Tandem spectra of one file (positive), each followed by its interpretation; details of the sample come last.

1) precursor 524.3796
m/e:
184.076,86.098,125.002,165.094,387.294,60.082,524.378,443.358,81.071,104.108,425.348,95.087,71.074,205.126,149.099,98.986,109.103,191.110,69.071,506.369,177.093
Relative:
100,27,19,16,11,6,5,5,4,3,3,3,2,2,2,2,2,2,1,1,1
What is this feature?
Low-mass fragments fit 86.098 C5H12N+, 60.082 C3H10N+. tR 8.2 min.

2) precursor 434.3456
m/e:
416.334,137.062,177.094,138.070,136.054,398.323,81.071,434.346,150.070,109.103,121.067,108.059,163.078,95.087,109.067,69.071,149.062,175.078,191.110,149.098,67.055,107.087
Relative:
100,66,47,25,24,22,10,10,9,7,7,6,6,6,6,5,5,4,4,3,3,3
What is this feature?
Neutral losses: H2O to 416.334, 2 H2O to 398.323. Low-mass fragments fit 81.071 C6H9+. tR 8.2 min.

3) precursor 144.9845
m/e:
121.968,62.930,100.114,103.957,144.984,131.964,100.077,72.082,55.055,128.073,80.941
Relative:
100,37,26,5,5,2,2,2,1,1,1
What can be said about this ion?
Likely inorganic or metal-containing ion. tR 8.2 min.

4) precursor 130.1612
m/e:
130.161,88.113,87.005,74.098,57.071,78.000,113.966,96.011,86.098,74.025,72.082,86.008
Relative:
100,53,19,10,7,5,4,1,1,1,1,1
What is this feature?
Neutral losses: C3H6 to 88.113, C4H8 to 74.098. Low-mass fragments fit 74.098 C4H12N+, 57.071 C4H9+. tR 8.2 min.

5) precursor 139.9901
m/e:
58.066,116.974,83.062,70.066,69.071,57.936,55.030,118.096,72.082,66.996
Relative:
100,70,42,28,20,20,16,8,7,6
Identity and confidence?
No annotation. tR 8.2 min.

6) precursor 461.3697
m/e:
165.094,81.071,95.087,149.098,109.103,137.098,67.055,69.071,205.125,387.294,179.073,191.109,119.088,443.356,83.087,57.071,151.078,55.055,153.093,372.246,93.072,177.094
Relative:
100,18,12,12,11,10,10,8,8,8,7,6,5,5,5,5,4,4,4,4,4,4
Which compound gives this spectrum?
Low-mass fragments fit 83.087 C6H11+, 81.071 C6H9+, 69.071 C5H9+, 67.055 C5H7+. tR 8.2 min.

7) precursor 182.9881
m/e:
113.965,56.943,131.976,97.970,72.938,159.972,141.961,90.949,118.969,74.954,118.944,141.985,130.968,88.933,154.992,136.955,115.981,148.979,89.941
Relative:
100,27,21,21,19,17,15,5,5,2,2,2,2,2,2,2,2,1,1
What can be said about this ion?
Likely inorganic or metal-containing ion. tR 8.2 min.

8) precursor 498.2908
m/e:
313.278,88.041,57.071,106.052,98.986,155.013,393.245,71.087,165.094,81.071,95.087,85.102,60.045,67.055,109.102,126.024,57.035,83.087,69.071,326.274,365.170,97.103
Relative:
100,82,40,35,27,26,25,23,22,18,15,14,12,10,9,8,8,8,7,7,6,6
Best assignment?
Low-mass fragments fit 109.102 C8H13+, 81.071 C6H9+, 71.087 C5H11+, 69.071 C5H9+, 67.055 C5H7+, 60.045 C2H6NO+, 57.071 C4H9+, 57.035 C3H5O+. tR 8.2 min.

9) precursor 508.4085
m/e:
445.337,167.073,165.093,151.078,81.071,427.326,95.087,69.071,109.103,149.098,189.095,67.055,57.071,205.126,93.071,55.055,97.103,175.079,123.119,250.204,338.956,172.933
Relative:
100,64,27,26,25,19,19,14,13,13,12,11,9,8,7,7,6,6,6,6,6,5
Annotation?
Low-mass fragments fit 81.071 C6H9+, 69.071 C5H9+, 57.071 C4H9+, 55.055 C4H7+. tR 8.2 min.

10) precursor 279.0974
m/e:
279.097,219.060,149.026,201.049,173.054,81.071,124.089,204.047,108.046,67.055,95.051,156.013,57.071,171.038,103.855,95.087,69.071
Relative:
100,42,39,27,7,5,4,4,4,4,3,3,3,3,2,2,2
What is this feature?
Neutral losses: C6H6 to 201.049. Low-mass fragments fit 95.087 C7H11+, 81.071 C6H9+, 69.071 C5H9+, 67.055 C5H7+, 57.071 C4H9+. tR 8.2 min.

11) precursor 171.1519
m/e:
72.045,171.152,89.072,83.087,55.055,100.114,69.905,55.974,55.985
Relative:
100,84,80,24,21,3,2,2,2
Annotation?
Low-mass fragments fit 83.087 C6H11+, 72.045 C3H6NO+, 55.055 C4H7+. tR 8.2 min.

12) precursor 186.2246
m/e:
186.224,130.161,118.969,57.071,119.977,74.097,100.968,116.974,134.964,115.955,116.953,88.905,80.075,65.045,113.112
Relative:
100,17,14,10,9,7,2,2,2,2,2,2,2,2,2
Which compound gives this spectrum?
Neutral losses: C4H8 to 130.161. Low-mass fragments fit 57.071 C4H9+. tR 8.2 min.

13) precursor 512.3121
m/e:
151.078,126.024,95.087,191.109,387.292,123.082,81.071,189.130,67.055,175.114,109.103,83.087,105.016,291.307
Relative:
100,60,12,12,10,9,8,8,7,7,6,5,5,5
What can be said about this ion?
Ion formula probably C25H48NNaO6P+. Another ion of the same compound would help confirm this. Some main peaks are unassigned, so the spectrum may be mixed. tR 8.2 min.

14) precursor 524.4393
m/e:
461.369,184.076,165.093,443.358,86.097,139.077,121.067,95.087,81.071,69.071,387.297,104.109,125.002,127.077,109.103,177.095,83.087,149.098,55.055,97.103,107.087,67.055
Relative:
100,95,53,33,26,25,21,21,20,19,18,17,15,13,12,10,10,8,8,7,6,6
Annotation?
Low-mass fragments fit 86.097 C5H12N+, 83.087 C6H11+, 81.071 C6H9+, 69.071 C5H9+, 67.055 C5H7+, 55.055 C4H7+. tR 8.3 min.

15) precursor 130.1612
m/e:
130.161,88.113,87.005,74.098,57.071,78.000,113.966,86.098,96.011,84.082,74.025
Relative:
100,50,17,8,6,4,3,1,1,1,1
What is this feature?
Neutral losses: C3H6 to 88.113, C4H8 to 74.098. Low-mass fragments fit 74.098 C4H12N+, 57.071 C4H9+. tR 8.3 min.

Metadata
Sample origin: Mus musculus
Acquired on: Q Exactive
Data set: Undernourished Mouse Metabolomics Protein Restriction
